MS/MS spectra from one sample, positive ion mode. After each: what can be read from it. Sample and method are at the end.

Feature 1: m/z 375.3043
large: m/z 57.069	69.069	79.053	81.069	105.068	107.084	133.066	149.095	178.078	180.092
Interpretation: By mass alone: 79.053 C6H7+, 69.069 C5H9+, 57.069 C4H9+. RT 7.4 min.

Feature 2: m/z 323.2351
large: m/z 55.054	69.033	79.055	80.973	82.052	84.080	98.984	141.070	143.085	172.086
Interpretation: By mass alone: 143.085 C11H11+, 141.070 C11H9+, 84.080 C5H10N+, 55.054 C4H7+. RT 7.6 min.

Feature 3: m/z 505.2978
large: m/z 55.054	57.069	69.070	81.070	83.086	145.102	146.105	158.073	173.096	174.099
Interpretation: By mass alone: 83.086 C6H11+, 81.070 C6H9+, 69.070 C5H9+, 55.054 C4H7+. RT 7.8 min.

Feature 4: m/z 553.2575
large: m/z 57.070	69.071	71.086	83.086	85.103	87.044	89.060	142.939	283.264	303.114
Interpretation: By mass alone: 89.060 C4H9O2+, 87.044 C4H7O2+, 83.086 C6H11+, 71.086 C5H11+, 57.070 C4H9+. RT 7.9 min.

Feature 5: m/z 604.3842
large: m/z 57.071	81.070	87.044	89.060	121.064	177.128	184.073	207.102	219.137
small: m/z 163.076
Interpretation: By mass alone: 89.060 C4H9O2+, 87.044 C4H7O2+, 81.070 C6H9+. RT 7.9 min.

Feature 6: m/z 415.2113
large: m/z 55.054 [C4H7+]	56.964	79.053 [C6H7+]	91.054 [C7H7+]	104.061	119.085 [C9H11+]	120.088
small: m/z 135.047	136.922	226.129
Interpretation: Tentative composition C24H31O6+. (p = 0.85). RT 8.0 min.
Chance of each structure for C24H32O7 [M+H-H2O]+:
  Schizandrin, COc1cc2c(c(OC)c1OC)-c1c(cc(OC)c(OC)c1OC)CC(C)(O)C(C)C2, p=0.23
  something else, p=0.77

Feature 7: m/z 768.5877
large: m/z 184.073 [C5H15NO4P+]	709.512	768.586 [C44H83NO7P+ (precursor)]
small: m/z 57.032	57.071 [C4H9+]	73.029 [C3H5O2+]	85.101 [C6H13+]	87.099	455.253 [C24H40O6P+]	466.163
Interpretation: Probably PC O-36:4, C44H82NO7P, as [M+H]+. (p = 0.74). RT 8.6 min.

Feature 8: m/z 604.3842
large: m/z 87.044 [C4H7O2+]	121.064 [C8H9O+]	163.075 [C10H11O2+]	177.127 [C12H17O+ (*Cc1cc(C)c(O)c(C(C)(C)C)c1)]	178.129	207.101 [C12H15O3+]
small: m/z 69.070 [C5H9+]	73.028 [C3H5O2+]	81.070 [C6H9+]	219.135
Interpretation: [M+NH4]+ of C34H50O8, probably Cc1cc(CCC(=O)OCCOCCOCCOC(=O)CCc2cc(C)c(O)c(C(C)(C)C)c2)cc(C(C)(C)C)c1O. (p = 0.81). RT 9.0 min.
Chance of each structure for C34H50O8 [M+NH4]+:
  Cc1cc(CCC(=O)OCCOCCOCCOC(=O)CCc2cc(C)c(O)c(C(C)(C)C)c2)cc(C(C)(C)C)c1O, p=0.81
  something else, p=0.19

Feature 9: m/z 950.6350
large: m/z 184.072 [C9H12O4+•]	203.106 [C13H15O2+]	259.169 [C17H23O2+]	260.172
small: m/z 57.070 [C4H9+]	60.081	67.054 [C5H7+]	89.060	218.161	323.189
Interpretation: Tentative composition C56H88NO11+. (p = 0.51). RT 9.0 min.

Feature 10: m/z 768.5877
large: m/z 57.034 [C3H5O+]	57.070 [C4H9+]	71.085 [C5H11+]	85.100 [C6H13+]	86.097 [C5H12N+]	146.982 [C2H5NaO4P+]	184.074	563.539	564.544	709.513 [C39H75NaO7P+]
Interpretation: Tentative composition C42H84NNaO7P+. (p = 0.85). RT 9.2 min.

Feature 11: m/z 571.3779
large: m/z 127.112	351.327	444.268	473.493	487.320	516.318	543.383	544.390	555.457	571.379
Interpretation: Neutral losses: CO to 543.383. RT 10.0 min.

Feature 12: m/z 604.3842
large: m/z 87.044 [C4H7O2+]	117.054 [C5H9O3+]	133.084	177.124	207.101 [C12H15O3+]	263.164 [C16H23O3+ (*CCOC(=O)CCc1cc(C)c(O)c(C(C)(C)C)c1)]	264.166	475.230 [C26H35O8+]	477.237 [C25H35NO8+•]	604.382 [C34H54NO8+ (precursor)]
Interpretation: [M+NH4]+ of C34H50O8, probably Cc1cc(CCC(=O)OCCOCCOCCOC(=O)CCc2cc(C)c(O)c(C(C)(C)C)c2)cc(C(C)(C)C)c1O. (p = 0.70). RT 10.1 min.
Chance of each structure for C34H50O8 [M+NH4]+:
  Cc1cc(CCC(=O)OCCOCCOCCOC(=O)CCc2cc(C)c(O)c(C(C)(C)C)c2)cc(C(C)(C)C)c1O, p=0.70
  Cc1cc(O)c(C(C)(C)C)cc1CCC(=O)OCCOCCOCCOC(=O)CCc1cc(C(C)(C)C)c(O)cc1C, p=0.05
  something else, p=0.25

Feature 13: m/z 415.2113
large: m/z 69.070 [C5H9+]	119.085 [C9H11+]	120.089	177.127 [C12H17O+]
small: m/z 85.101 [C6H13+]	121.099	149.022
Interpretation: Tentative composition C24H31O6+. (p = 0.82). RT 11.0 min.
Chance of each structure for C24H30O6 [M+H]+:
  Dimethyldibenzylidene sorbitol, Cc1ccc(C2OC3COC(c4ccc(C)c(C)c4)OC3C(C(O)CO)O2)cc1C, p=0.10
  CCc1ccc(C2OC3COC(c4ccc(CC)cc4)OC3C(C(O)CO)O2)cc1, p=0.03
  something else, p=0.87

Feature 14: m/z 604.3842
large: m/z 177.126	195.174 [C13H23O+]	207.102 [C12H15O3+]	263.164 [C16H23O3+]	264.169	397.311 [C27H41O2+]	475.234 [C26H35O8+]	531.288	539.281
Interpretation: Tentatively Cc1cc(CCC(=O)OCCOCCOCCOC(=O)CCc2cc(C)c(O)c(C(C)(C)C)c2)cc(C(C)(C)C)c1O (C34H50O8, [M+NH4]+). (p = 0.52). RT 11.5 min.
Chance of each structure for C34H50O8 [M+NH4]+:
  Cc1cc(CCC(=O)OCCOCCOCCOC(=O)CCc2cc(C)c(O)c(C(C)(C)C)c2)cc(C(C)(C)C)c1O, p=0.52
  Cc1cc(O)c(C(C)(C)C)cc1CCC(=O)OCCOCCOCCOC(=O)CCc1cc(C(C)(C)C)c(O)cc1C, p=0.05
  something else, p=0.43

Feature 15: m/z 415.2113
large: m/z 69.034 [C4H5O+]	71.085 [C5H11+]	83.085 [C6H11+]	119.085 [C9H11+]
small: m/z 85.100 [C6H13+]	120.087	149.028	151.110	228.132	236.114
Interpretation: Tentatively Austinoneol, C=C1C2(C)CC3=C(C)C4(C=CC(=O)OC4(C)C)CCC3(C)C1(C(=O)OC)C(=O)C2O (C24H30O6, [M+H]+). (p = 0.57). RT 12.1 min.
Chance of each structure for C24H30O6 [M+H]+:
  Austinoneol, C=C1C2(C)CC3=C(C)C4(C=CC(=O)OC4(C)C)CCC3(C)C1(C(=O)OC)C(=O)C2O, p=0.57
  something else, p=0.43

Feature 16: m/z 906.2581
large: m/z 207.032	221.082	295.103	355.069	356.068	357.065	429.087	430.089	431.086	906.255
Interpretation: Reads as siloxane background ion. (p = 0.95). RT 13.1 min.

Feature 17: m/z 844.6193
large: m/z 184.072 [C10H11NNaO+]	785.541 [C45H79NaO7P+]	786.544	787.554	844.618 [C48H88NNaO7P+ (precursor)]
small: m/z 329.035	494.758	661.553	788.564	798.971
Interpretation: C48H88NNaO7P+; most likely C48H88NO7P as [M+Na]+. No structure assigned. (p = 0.74). RT 14.4 min.

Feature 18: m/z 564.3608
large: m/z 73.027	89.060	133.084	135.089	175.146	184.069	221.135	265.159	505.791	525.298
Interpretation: Tentative composition C24H54NO13+. RT 14.8 min.

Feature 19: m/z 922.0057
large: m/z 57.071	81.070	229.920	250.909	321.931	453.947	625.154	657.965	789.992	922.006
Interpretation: By mass alone: 81.070 C6H9+. RT 14.9 min.

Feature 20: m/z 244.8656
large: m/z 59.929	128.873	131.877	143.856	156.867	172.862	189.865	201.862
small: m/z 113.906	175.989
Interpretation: Reads as inorganic or metal-containing ion. (p = 0.65). RT 15.4 min.

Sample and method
Species: Tunicata
Instrument: 6545 Q-TOF LC/MS
Preparation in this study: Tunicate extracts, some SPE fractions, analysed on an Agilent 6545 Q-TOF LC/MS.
Method: Agilent 6545 Q-TOF LC/MS
Material: tunicate
Project: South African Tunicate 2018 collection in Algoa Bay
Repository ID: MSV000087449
